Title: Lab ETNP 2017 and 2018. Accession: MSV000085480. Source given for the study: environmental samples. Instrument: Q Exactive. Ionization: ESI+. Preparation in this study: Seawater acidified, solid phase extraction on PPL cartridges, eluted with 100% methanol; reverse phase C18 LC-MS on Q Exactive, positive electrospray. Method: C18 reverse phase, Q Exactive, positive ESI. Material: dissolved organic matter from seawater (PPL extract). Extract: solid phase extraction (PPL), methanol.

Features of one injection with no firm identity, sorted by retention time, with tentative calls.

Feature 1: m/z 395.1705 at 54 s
377.1620 <100>
395.1726 <92> <precursor>
331.1545 <89> <C19H23O5+ (CH2O2 + H2O lost)>
313.1440 <89> <C19H21O4+ (CH6O4 lost)>
359.1496 <75> <C20H23O6+ (2 H2O lost)>
285.1488 <60> <C18H21O3+>
271.1331 <49> <C17H19O3+>
243.1388 <48> <C16H19O2+>
349.1661 <46> <C19H25O6+ (CH2O2 lost)>
215.1068 <44> <C14H15O2+>
C20H27O8+; most likely C20H26O8 as [M+H]+. No structure assigned. Likely class: Prenol lipids. (p = 0.96)

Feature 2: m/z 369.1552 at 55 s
113.0598 <100> <C6H9O2+>
141.0851 <67>
305.1391 <21> <C17H21O5+ (CH2O2 + H2O lost)>
351.1445 <19> <C18H23O7+ (H2O lost)>
287.1284 <16> <C17H19O4+ (CH6O4 lost)>
333.1341 <15> <C18H21O6+ (2 H2O lost)>
259.1333 <13> <C16H19O3+>
245.1175 <12> <C15H17O3+>
217.1225 <10> <C14H17O2+>
323.1502 <10> <C17H23O6+ (CH2O2 lost)>
Best ion formula, uncertain: C18H25O8+. (p = 0.65)

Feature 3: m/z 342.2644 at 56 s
342.2656 <100> <precursor>
123.1170 <27> <C9H15+>
307.1189 <17>
325.1295 <16>
140.1436 <16> <C9H18N+>
104.0707 <14> <C4H10NO2+>
81.0702 <13> <C6H9+>
279.1239 <12>
307.1554 <12>
261.1134 <9>
Best ion formula, uncertain: C19H36NO4+. (p = 0.60)
